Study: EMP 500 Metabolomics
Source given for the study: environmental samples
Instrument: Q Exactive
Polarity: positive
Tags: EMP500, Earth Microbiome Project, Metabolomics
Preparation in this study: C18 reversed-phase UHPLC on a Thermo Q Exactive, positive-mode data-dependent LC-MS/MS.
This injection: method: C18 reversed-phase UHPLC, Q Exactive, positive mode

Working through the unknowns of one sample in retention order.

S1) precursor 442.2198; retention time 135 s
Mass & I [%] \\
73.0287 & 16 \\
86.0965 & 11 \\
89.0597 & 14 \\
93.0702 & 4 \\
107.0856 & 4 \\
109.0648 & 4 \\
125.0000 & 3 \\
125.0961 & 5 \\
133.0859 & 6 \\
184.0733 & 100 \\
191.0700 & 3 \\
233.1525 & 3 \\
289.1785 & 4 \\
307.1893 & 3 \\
C18H37NO9P+; most likely C18H36NO9P as [M+H]+. No structure assigned. Likely class: Glycerophospholipids. A better scan would help confirm this. (p = 0.81).
Peak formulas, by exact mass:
m/z 184.0733 C5H15NO4P+
m/z 133.0859 C6H13O3+
m/z 125.0961 C8H13O+
m/z 89.0597 C4H9O2+
m/z 86.0965 C5H12N+
m/z 73.0287 C3H5O2+

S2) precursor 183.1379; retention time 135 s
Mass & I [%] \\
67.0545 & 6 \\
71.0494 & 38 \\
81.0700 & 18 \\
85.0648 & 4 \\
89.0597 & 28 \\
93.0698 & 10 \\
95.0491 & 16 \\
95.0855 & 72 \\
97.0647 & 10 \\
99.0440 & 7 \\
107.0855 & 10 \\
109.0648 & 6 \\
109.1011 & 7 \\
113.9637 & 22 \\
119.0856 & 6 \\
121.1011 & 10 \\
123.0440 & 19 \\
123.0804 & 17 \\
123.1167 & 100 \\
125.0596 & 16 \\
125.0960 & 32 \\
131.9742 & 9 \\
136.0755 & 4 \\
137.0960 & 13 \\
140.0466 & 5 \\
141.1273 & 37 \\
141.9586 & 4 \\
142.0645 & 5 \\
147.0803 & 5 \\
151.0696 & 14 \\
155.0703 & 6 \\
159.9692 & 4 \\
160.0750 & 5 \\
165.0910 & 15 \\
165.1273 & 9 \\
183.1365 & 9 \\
C11H19O2+; most likely C11H18O2 as [M+H]+. No structure assigned. (p = 0.85).
Peak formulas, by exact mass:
m/z 183.1365 C11H19O2+ (precursor)
m/z 165.1273 C11H17O+ (loss of H2O)
m/z 141.1273 C9H17O+ (loss of C2H2O)
m/z 137.0960 C9H13O+ (loss of C2H6O)
m/z 125.0960 C8H13O+ (loss of C3H6O)
m/z 125.0596 C7H9O2+ (loss of C4H10)
m/z 123.1167 C9H15+ (loss of C2H4O2)
m/z 123.0804 C8H11O+ (loss of C3H8O)
m/z 121.1011 C9H13+ (loss of C2H6O2)
m/z 119.0856 C9H11+ (loss of C2H8O2)
m/z 109.1011 C8H13+ (loss of C3H6O2)
m/z 109.0648 C7H9O+ (loss of C4H10O)
m/z 107.0855 C8H11+ (loss of C3H8O2)
m/z 99.0440 C5H7O2+ (loss of C6H12)
m/z 97.0647 C6H9O+ (loss of C5H10O)
m/z 95.0855 C7H11+ (loss of C4H8O2)
m/z 95.0491 C6H7O+ (loss of C5H12O)
m/z 93.0698 C7H9+ (loss of C4H10O2)
m/z 81.0700 C6H9+
m/z 71.0494 C4H7O+
m/z 67.0545 C5H7+

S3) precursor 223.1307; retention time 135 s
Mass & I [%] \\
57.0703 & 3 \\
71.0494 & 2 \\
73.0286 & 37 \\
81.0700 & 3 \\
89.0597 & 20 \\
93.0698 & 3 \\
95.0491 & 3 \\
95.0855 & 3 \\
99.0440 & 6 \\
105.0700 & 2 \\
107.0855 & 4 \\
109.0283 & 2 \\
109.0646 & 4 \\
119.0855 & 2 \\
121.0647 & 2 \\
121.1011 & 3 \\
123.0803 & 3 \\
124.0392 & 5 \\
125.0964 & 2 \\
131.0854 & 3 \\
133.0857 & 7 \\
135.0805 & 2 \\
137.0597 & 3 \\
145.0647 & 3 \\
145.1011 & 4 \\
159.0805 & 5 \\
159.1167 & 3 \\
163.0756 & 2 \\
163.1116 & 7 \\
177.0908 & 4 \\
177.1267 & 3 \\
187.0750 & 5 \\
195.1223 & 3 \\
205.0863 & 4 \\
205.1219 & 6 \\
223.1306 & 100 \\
By mass alone: 125.0964 C8H13O+, 95.0855 C7H11+, 89.0597 C4H9O2+, 81.0700 C6H9+, 73.0286 C3H5O2+, 71.0494 C4H7O+, 57.0703 C4H9+. Commonly read as 89.0597 (polyethylene glycol unit), though other structures fit.

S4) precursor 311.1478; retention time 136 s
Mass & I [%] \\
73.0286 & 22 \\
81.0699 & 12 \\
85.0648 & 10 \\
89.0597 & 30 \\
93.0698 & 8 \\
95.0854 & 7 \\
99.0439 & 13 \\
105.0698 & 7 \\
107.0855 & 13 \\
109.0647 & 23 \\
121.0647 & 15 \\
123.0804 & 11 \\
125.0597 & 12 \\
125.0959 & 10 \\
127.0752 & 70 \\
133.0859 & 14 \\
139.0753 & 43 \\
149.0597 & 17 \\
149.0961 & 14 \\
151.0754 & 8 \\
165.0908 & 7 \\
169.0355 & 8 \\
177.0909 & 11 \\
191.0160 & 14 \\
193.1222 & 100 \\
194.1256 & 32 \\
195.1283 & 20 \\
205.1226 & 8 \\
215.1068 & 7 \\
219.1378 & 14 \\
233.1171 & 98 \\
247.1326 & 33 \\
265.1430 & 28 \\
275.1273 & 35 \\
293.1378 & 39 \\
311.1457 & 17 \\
C16H23O6+; most likely C16H22O6 as [M+H]+. No structure assigned. (p = 0.88).
Peak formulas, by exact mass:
m/z 311.1457 C16H23O6+ (precursor)
m/z 293.1378 C16H21O5+ (loss of H2O)
m/z 275.1273 C16H19O4+ (loss of 2 H2O)
m/z 265.1430 C15H21O4+ (loss of CH2O2)
m/z 247.1326 C15H19O3+ (loss of CH2O2 + H2O)
m/z 233.1171 C14H17O3+ (loss of C2H6O3)
m/z 219.1378 C14H19O2+ (loss of C2H4O4)
m/z 215.1068 C14H15O2+ (loss of C2H8O4)
m/z 205.1226 C13H17O2+
m/z 193.1222 C12H17O2+
m/z 177.0909 C11H13O2+
m/z 165.0908 C10H13O2+
m/z 151.0754 C9H11O2+
m/z 149.0961 C10H13O+
m/z 149.0597 C9H9O2+
m/z 139.0753 C8H11O2+
m/z 133.0859 C6H13O3+
m/z 127.0752 C7H11O2+
m/z 125.0959 C8H13O+
m/z 125.0597 C7H9O2+
m/z 123.0804 C8H11O+
m/z 121.0647 C8H9O+
m/z 109.0647 C7H9O+
m/z 107.0855 C8H11+
m/z 105.0698 C8H9+
m/z 99.0439 C5H7O2+
m/z 95.0854 C7H11+
m/z 93.0698 C7H9+
m/z 89.0597 C4H9O2+
m/z 85.0648 C5H9O+
m/z 81.0699 C6H9+
m/z 73.0286 C3H5O2+

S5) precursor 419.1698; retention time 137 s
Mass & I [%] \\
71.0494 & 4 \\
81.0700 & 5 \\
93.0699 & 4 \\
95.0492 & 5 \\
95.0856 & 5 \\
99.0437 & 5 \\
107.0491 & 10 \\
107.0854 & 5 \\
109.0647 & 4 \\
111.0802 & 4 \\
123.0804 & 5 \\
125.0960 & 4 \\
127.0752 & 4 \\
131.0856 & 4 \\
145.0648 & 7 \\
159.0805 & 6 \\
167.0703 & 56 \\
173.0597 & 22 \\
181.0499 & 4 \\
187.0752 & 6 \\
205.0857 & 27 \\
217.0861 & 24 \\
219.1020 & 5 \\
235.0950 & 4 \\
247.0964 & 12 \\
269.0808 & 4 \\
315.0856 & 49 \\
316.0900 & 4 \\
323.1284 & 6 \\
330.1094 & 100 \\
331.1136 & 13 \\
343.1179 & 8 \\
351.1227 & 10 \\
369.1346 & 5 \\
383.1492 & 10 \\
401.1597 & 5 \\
[M+H]+ of C22H26O8; best candidate, uncertain: syringaresinol, COc1cc(C2OCC3C(c4cc(OC)c(O)c(OC)c4)OCC23)cc(OC)c1O. (p = 0.65).
Possible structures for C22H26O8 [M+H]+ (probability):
syringaresinol, COc1cc(C2OCC3C(c4cc(OC)c(O)c(OC)c4)OCC23)cc(OC)c1O (0.65)
something else (0.35)
Peak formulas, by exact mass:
m/z 401.1597 C22H25O7+ (loss of H2O)
m/z 383.1492 C22H23O6+ (loss of 2 H2O)
m/z 369.1346 C21H21O6+ (loss of CH6O2)
m/z 351.1227 C21H19O5+ (loss of CH8O3)
m/z 343.1179 C19H19O6+ (loss of C3H8O2)
m/z 330.1094 C18H18O6+•
m/z 323.1284 C20H19O4+ (loss of C2H8O4)
m/z 315.0856 C17H15O6+
m/z 269.0808 C16H13O4+
m/z 247.0964 C14H15O4+
m/z 219.1020 C13H15O3+
m/z 217.0861 C13H13O3+
m/z 205.0857 C12H13O3+
m/z 187.0752 C12H11O2+
m/z 181.0499 C9H9O4+
m/z 173.0597 C11H9O2+
m/z 167.0703 C9H11O3+
m/z 159.0805 C11H11O+
m/z 145.0648 C10H9O+
m/z 131.0856 C10H11+
m/z 125.0960 C8H13O+
m/z 123.0804 C8H11O+
m/z 109.0647 C7H9O+
m/z 107.0854 C8H11+
m/z 107.0491 C7H7O+
m/z 99.0437 C5H7O2+
m/z 95.0856 C7H11+
m/z 95.0492 C6H7O+
m/z 93.0699 C7H9+
m/z 81.0700 C6H9+
m/z 71.0494 C4H7O+

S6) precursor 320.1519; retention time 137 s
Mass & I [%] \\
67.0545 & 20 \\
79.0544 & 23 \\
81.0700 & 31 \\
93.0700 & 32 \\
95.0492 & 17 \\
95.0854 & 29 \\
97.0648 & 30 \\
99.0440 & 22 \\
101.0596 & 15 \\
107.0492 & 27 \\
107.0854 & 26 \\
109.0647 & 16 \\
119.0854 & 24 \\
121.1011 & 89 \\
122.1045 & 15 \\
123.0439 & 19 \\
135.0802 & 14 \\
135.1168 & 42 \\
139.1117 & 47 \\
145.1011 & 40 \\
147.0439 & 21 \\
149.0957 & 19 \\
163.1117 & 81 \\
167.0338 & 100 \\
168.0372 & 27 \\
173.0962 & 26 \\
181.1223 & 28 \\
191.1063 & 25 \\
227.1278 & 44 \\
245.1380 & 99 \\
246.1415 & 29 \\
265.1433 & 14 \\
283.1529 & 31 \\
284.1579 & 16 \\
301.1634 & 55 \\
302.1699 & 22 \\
Best ion formula, uncertain: C14H26NO5S+. A better scan would help confirm this. (p = 0.77).
Peak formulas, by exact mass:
m/z 245.1380 C12H21O5+ (loss of C2H5NS)
m/z 227.1278 C12H19O4+ (loss of C2H7NOS)
m/z 191.1063 C12H15O2+
m/z 181.1223 C11H17O2+
m/z 173.0962 C12H13O+
m/z 167.0338 C8H7O4+
m/z 163.1117 C11H15O+
m/z 149.0957 C10H13O+
m/z 147.0439 C9H7O2+
m/z 145.1011 C11H13+
m/z 139.1117 C9H15O+
m/z 135.1168 C10H15+
m/z 135.0802 C9H11O+
m/z 123.0439 C7H7O2+
m/z 121.1011 C9H13+
m/z 119.0854 C9H11+
m/z 109.0647 C7H9O+
m/z 107.0854 C8H11+
m/z 107.0492 C7H7O+
m/z 101.0596 C5H9O2+
m/z 99.0440 C5H7O2+
m/z 97.0648 C6H9O+
m/z 95.0854 C7H11+
m/z 95.0492 C6H7O+
m/z 93.0700 C7H9+
m/z 81.0700 C6H9+
m/z 79.0544 C6H7+
m/z 67.0545 C5H7+

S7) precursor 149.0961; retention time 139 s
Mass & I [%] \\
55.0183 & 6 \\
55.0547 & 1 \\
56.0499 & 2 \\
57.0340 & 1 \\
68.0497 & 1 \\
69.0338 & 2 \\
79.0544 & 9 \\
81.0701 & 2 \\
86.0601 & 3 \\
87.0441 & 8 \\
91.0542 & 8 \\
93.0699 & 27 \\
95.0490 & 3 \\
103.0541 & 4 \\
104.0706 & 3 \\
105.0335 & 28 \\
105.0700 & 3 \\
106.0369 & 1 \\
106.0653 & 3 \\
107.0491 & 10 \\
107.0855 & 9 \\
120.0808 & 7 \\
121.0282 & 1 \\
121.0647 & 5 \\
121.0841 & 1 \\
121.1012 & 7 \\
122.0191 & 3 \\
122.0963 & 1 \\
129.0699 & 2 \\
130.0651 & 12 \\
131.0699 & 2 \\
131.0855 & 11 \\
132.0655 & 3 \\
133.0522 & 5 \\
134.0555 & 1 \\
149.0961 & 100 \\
Losses from the precursor: H2O to 131.0855, CO to 121.1012, C2H2O to 107.0855, C3H6 to 107.0491. By mass alone: 131.0855 C10H11+, 121.1012 C9H13+, 120.0808 C8H10N+, 107.0855 C8H11+, 106.0653 C7H8N+, 105.0700 C8H9+, 103.0541 C8H7+, 93.0699 C7H9+, 91.0542 C7H7+, 81.0701 C6H9+, 79.0544 C6H7+, 69.0338 C4H5O+, 55.0547 C4H7+, 55.0183 C3H3O+. Commonly read as 120.0808 (phenylalanine immonium), 91.0542 (benzyl or tropylium), though other structures fit.

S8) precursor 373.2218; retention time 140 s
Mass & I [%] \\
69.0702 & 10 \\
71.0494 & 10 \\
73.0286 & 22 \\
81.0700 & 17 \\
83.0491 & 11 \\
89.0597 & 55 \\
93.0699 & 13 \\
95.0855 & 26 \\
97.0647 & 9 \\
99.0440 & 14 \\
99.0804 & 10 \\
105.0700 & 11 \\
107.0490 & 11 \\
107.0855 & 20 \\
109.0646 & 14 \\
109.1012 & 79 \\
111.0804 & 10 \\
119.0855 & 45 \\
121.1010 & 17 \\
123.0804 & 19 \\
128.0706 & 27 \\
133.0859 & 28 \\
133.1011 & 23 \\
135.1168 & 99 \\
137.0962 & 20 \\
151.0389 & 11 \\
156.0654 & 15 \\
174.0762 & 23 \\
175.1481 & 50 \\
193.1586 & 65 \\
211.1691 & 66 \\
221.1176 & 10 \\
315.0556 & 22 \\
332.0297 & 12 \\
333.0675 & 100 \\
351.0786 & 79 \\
C19H33O7+; most likely C19H32O7 as [M+H]+. No structure assigned. (p = 0.97).
Peak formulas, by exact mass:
m/z 211.1691 C13H23O2+
m/z 193.1586 C13H21O+
m/z 175.1481 C13H19+
m/z 151.0389 C8H7O3+
m/z 137.0962 C9H13O+
m/z 135.1168 C10H15+
m/z 133.1011 C10H13+
m/z 133.0859 C6H13O3+
m/z 123.0804 C8H11O+
m/z 121.1010 C9H13+
m/z 119.0855 C9H11+
m/z 111.0804 C7H11O+
m/z 109.1012 C8H13+
m/z 109.0646 C7H9O+
m/z 107.0855 C8H11+
m/z 107.0490 C7H7O+
m/z 105.0700 C8H9+
m/z 99.0804 C6H11O+
m/z 99.0440 C5H7O2+
m/z 97.0647 C6H9O+
m/z 95.0855 C7H11+
m/z 93.0699 C7H9+
m/z 89.0597 C4H9O2+
m/z 83.0491 C5H7O+
m/z 81.0700 C6H9+
m/z 73.0286 C3H5O2+
m/z 71.0494 C4H7O+
m/z 69.0702 C5H9+

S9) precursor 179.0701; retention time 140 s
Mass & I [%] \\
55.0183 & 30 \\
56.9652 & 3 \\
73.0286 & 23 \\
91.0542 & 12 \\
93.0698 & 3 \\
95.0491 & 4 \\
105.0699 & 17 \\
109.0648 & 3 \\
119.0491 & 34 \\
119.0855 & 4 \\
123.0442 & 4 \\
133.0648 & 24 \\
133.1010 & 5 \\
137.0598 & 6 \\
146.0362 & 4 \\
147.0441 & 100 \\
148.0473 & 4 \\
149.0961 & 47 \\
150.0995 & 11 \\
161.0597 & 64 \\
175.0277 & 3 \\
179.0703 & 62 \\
Likely Coniferyl aldehyde, COc1cc(C=CC=O)ccc1O or a close isomer (C10H10O3, [M+H]+). Likely class: Phenols. (p = 0.76).
Possible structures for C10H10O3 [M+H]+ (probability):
Coniferyl aldehyde, COc1cc(C=CC=O)ccc1O (0.48)
3-(3-hydroxy-4-methoxyphenyl)prop-2-enal, COc1ccc(C=CC=O)cc1O (0.07)
3-(2-hydroxy-3-methoxyphenyl)prop-2-enal, COc1cccc(C=CC=O)c1O (0.04)
something else (0.41)
Peak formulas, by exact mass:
m/z 179.0703 C10H11O3+ (precursor)
m/z 161.0597 C10H9O2+ (loss of H2O)
m/z 147.0441 C9H7O2+ (loss of CH4O)
m/z 137.0598 C8H9O2+ (loss of C2H2O)
m/z 133.0648 C9H9O+ (loss of CH2O2)
m/z 119.0491 C8H7O+ (loss of C2H4O2)
m/z 105.0699 C8H9+ (loss of C2H2O3)
m/z 91.0542 C7H7+ (loss of C3H4O3)
m/z 73.0286 C3H5O2+
m/z 55.0183 C3H3O+

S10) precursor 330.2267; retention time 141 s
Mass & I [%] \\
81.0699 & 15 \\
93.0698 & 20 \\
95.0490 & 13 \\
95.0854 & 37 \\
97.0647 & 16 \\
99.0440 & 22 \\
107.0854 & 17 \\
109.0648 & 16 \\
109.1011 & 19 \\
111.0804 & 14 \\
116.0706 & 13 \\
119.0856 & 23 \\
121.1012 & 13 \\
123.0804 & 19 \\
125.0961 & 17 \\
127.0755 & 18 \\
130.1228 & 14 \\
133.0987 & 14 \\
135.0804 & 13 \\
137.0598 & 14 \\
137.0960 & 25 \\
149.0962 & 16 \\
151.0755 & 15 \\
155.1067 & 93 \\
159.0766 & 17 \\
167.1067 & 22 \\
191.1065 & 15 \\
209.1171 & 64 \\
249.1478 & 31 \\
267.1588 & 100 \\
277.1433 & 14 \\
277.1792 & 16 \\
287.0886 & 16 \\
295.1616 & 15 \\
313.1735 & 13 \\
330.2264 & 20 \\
C17H32NO5+; most likely C17H28O5 as [M+NH4]+. No structure assigned. (p = 0.84).
Possible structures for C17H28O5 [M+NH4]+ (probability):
Arteether, CCOC1OC2OC3(C)CCC4C(C)CCC(C1C)C24OO3 (0.14)
something else (0.86)
Peak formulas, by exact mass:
m/z 330.2264 C17H32NO5+ (precursor)
m/z 277.1792 C17H25O3+ (loss of 2 H2O + NH3)
m/z 267.1588 C15H23O4+ (loss of C2H9NO)
m/z 249.1478 C15H21O3+ (loss of C2H11NO2)
m/z 167.1067 C10H15O2+
m/z 155.1067 C9H15O2+
m/z 151.0755 C9H11O2+
m/z 149.0962 C10H13O+
m/z 137.0960 C9H13O+
m/z 137.0598 C8H9O2+
m/z 135.0804 C9H11O+
m/z 127.0755 C7H11O2+
m/z 125.0961 C8H13O+
m/z 123.0804 C8H11O+
m/z 121.1012 C9H13+
m/z 119.0856 C9H11+
m/z 111.0804 C7H11O+
m/z 109.1011 C8H13+
m/z 109.0648 C7H9O+
m/z 107.0854 C8H11+
m/z 99.0440 C5H7O2+
m/z 97.0647 C6H9O+
m/z 95.0854 C7H11+
m/z 95.0490 C6H7O+
m/z 93.0698 C7H9+
m/z 81.0699 C6H9+

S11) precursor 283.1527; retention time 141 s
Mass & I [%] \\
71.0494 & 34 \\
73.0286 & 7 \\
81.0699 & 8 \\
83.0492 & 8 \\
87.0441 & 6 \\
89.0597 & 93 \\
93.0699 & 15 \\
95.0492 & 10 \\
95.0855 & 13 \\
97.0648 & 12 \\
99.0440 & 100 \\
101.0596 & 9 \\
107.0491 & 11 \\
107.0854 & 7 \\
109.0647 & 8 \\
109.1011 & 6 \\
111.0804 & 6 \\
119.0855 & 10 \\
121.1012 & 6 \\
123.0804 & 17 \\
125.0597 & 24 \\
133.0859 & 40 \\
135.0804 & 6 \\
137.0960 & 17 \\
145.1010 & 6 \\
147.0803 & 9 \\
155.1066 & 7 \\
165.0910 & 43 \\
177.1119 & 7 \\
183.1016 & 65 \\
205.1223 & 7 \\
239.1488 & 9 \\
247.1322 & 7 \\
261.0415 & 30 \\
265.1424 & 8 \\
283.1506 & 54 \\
Formula candidates: C15H23O5+ 0.82. If C15H23O5+: peaks explained: 265.1424 C15H21O4+, 247.1322 C15H19O3+, 205.1223 C13H17O2+, 183.1016 C10H15O3+, 177.1119 C8H17O4+, 165.0910 C10H13O2+, 155.1066 C9H15O2+, 147.0803 C10H11O+, 145.1010 C11H13+, 137.0960 C9H13O+, 135.0804 C9H11O+, 133.0859 C6H13O3+, 125.0597 C7H9O2+, 123.0804 C8H11O+, 121.1012 C9H13+, 119.0855 C9H11+, 111.0804 C7H11O+, 109.1011 C8H13+, 109.0647 C7H9O+, 107.0854 C8H11+, 107.0491 C7H7O+, 101.0596 C5H9O2+, 99.0440 C5H7O2+, 97.0648 C6H9O+, 95.0855 C7H11+, 95.0492 C6H7O+, 93.0699 C7H9+, 89.0597 C4H9O2+, 87.0441 C4H7O2+, 83.0492 C5H7O+, 81.0699 C6H9+, 73.0286 C3H5O2+, 71.0494 C4H7O+. Losses from the precursor: C6H10O4 to 137.0960.

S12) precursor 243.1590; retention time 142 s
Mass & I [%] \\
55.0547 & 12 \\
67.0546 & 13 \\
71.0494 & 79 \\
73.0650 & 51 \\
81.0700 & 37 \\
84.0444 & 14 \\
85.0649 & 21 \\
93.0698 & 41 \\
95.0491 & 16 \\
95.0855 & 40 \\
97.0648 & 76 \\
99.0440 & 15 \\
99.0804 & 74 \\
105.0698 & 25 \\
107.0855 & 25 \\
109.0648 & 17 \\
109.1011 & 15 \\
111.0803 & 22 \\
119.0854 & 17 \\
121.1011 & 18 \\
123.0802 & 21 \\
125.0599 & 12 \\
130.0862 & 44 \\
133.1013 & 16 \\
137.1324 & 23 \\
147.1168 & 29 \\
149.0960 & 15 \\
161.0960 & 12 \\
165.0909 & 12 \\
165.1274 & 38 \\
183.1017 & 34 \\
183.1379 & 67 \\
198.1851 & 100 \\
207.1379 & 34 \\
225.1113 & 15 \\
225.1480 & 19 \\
C13H23O4+; most likely C13H22O4 as [M+H]+. No structure assigned. (p = 0.88).
Peak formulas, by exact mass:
m/z 225.1480 C13H21O3+ (loss of H2O)
m/z 207.1379 C13H19O2+ (loss of 2 H2O)
m/z 183.1379 C11H19O2+ (loss of C2H4O2)
m/z 183.1017 C10H15O3+ (loss of C3H8O)
m/z 165.1274 C11H17O+ (loss of C2H6O3)
m/z 165.0909 C10H13O2+ (loss of C3H10O2)
m/z 161.0960 C11H13O+ (loss of C2H10O3)
m/z 149.0960 C10H13O+ (loss of C3H10O3)
m/z 147.1168 C11H15+ (loss of C2H8O4)
m/z 137.1324 C10H17+
m/z 133.1013 C10H13+
m/z 125.0599 C7H9O2+
m/z 123.0802 C8H11O+
m/z 121.1011 C9H13+
m/z 119.0854 C9H11+
m/z 111.0803 C7H11O+
m/z 109.1011 C8H13+
m/z 109.0648 C7H9O+
m/z 107.0855 C8H11+
m/z 105.0698 C8H9+
m/z 99.0804 C6H11O+
m/z 99.0440 C5H7O2+
m/z 97.0648 C6H9O+
m/z 95.0855 C7H11+
m/z 95.0491 C6H7O+
m/z 93.0698 C7H9+
m/z 85.0649 C5H9O+
m/z 81.0700 C6H9+
m/z 73.0650 C4H9O+
m/z 71.0494 C4H7O+
m/z 67.0546 C5H7+
m/z 55.0547 C4H7+

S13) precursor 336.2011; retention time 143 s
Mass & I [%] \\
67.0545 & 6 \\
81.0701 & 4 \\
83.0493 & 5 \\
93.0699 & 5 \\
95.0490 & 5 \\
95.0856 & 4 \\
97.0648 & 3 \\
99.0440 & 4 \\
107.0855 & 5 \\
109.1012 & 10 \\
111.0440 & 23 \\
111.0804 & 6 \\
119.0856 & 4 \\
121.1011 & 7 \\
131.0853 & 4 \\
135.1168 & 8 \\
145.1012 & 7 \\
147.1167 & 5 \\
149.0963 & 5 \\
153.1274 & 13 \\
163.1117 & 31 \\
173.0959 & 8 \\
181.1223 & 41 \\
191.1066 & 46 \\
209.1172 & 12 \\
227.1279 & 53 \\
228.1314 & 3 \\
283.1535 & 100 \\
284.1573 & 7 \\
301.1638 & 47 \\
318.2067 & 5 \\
A weak lead: MG 12:2;O3, C15H26O7, [M+NH4]+. (p = 0.51).
Peak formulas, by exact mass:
m/z 301.1638 C15H25O6+ (loss of H2O + NH3)
m/z 283.1535 C15H23O5+ (loss of 2 H2O + NH3)
m/z 227.1279 C12H19O4+
m/z 209.1172 C12H17O3+
m/z 191.1066 C12H15O2+
m/z 181.1223 C11H17O2+
m/z 173.0959 C12H13O+
m/z 163.1117 C11H15O+
m/z 153.1274 C10H17O+
m/z 149.0963 C10H13O+
m/z 147.1167 C11H15+
m/z 145.1012 C11H13+
m/z 135.1168 C10H15+
m/z 121.1011 C9H13+
m/z 119.0856 C9H11+
m/z 111.0804 C7H11O+
m/z 111.0440 C6H7O2+
m/z 109.1012 C8H13+
m/z 107.0855 C8H11+
m/z 95.0490 C6H7O+
m/z 93.0699 C7H9+
m/z 83.0493 C5H7O+
m/z 81.0701 C6H9+
m/z 67.0545 C5H7+

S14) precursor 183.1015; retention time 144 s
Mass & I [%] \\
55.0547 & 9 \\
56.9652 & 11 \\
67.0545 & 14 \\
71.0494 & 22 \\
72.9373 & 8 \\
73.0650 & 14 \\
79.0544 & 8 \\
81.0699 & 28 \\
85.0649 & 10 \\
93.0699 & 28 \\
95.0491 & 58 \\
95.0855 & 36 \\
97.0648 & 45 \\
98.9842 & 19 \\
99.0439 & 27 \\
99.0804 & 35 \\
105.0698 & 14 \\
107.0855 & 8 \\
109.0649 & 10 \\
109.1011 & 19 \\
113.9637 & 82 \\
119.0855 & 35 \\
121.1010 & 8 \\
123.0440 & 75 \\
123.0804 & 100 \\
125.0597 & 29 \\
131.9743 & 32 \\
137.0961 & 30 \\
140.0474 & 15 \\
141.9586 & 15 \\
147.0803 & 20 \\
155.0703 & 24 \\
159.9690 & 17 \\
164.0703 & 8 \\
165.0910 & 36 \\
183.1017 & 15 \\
C10H15O3+; most likely C10H14O3 as [M+H]+. No structure assigned. (p = 0.78).
Peak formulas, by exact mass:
m/z 183.1017 C10H15O3+ (precursor)
m/z 165.0910 C10H13O2+ (loss of H2O)
m/z 155.0703 C8H11O3+ (loss of C2H4)
m/z 147.0803 C10H11O+ (loss of 2 H2O)
m/z 140.0474 C7H8O3+•
m/z 137.0961 C9H13O+ (loss of CH2O2)
m/z 125.0597 C7H9O2+ (loss of C3H6O)
m/z 123.0804 C8H11O+ (loss of C2H4O2)
m/z 123.0440 C7H7O2+ (loss of C3H8O)
m/z 121.1010 C9H13+ (loss of CH2O3)
m/z 119.0855 C9H11+ (loss of CH2O2 + H2O)
m/z 109.1011 C8H13+ (loss of C2H2O3)
m/z 109.0649 C7H9O+ (loss of C3H6O2)
m/z 107.0855 C8H11+ (loss of C2H4O3)
m/z 105.0698 C8H9+ (loss of C2H6O3)
m/z 99.0804 C6H11O+ (loss of C4H4O2)
m/z 99.0439 C5H7O2+ (loss of C5H8O)
m/z 97.0648 C6H9O+ (loss of C4H6O2)
m/z 95.0855 C7H11+ (loss of C3H4O3)
m/z 95.0491 C6H7O+ (loss of C4H8O2)
m/z 93.0699 C7H9+ (loss of C3H6O3)
m/z 85.0649 C5H9O+ (loss of C5H6O2)
m/z 81.0699 C6H9+
m/z 79.0544 C6H7+
m/z 73.0650 C4H9O+
m/z 71.0494 C4H7O+
m/z 67.0545 C5H7+
m/z 55.0547 C4H7+

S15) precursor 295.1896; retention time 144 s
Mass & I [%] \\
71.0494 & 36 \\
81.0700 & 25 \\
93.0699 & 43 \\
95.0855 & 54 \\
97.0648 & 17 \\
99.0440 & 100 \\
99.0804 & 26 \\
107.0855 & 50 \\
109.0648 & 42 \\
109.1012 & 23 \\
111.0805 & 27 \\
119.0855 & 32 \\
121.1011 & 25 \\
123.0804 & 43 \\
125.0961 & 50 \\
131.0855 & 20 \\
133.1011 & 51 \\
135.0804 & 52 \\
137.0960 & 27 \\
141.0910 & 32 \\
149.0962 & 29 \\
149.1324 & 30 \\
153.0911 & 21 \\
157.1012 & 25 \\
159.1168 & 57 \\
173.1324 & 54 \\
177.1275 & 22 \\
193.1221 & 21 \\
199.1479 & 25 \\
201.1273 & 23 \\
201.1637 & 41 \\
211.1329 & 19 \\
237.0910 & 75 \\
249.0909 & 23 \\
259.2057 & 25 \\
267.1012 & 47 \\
C17H27O4+; most likely C17H26O4 as [M+H]+. No structure assigned. (p = 0.80).
Peak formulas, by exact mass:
m/z 211.1329 C12H19O3+ (loss of C5H8O)
m/z 201.1637 C15H21+ (loss of C2H6O4)
m/z 201.1273 C14H17O+ (loss of C3H10O3)
m/z 199.1479 C15H19+ (loss of C2H8O4)
m/z 193.1221 C12H17O2+
m/z 177.1275 C12H17O+
m/z 173.1324 C13H17+
m/z 159.1168 C12H15+
m/z 157.1012 C12H13+
m/z 153.0911 C9H13O2+
m/z 149.1324 C11H17+
m/z 149.0962 C10H13O+
m/z 141.0910 C8H13O2+
m/z 137.0960 C9H13O+
m/z 135.0804 C9H11O+
m/z 133.1011 C10H13+
m/z 131.0855 C10H11+
m/z 125.0961 C8H13O+
m/z 123.0804 C8H11O+
m/z 121.1011 C9H13+
m/z 119.0855 C9H11+
m/z 111.0805 C7H11O+
m/z 109.1012 C8H13+
m/z 109.0648 C7H9O+
m/z 107.0855 C8H11+
m/z 99.0804 C6H11O+
m/z 99.0440 C5H7O2+
m/z 97.0648 C6H9O+
m/z 95.0855 C7H11+
m/z 93.0699 C7H9+
m/z 81.0700 C6H9+
m/z 71.0494 C4H7O+

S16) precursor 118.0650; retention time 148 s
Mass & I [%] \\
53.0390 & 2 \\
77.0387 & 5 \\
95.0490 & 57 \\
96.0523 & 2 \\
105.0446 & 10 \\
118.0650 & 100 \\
Best ion formula, uncertain: C8H8N+.
